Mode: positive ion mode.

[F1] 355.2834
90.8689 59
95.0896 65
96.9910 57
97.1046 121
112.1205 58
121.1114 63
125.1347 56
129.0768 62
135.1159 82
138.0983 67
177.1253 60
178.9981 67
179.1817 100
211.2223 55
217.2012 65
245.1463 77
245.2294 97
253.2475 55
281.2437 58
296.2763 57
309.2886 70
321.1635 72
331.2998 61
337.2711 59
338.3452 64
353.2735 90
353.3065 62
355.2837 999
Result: Ion formula probably C21H39O4+. This scan alone may not settle the call. Elutes at 7.1 min.

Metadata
Organism or sample type: Homo sapiens
Mass spectrometer: maXis
Preparation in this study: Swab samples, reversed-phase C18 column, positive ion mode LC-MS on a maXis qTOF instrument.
Method: C18 column, positive mode, maXis
Material: swab, nose
Project: Surferbiome Morocco
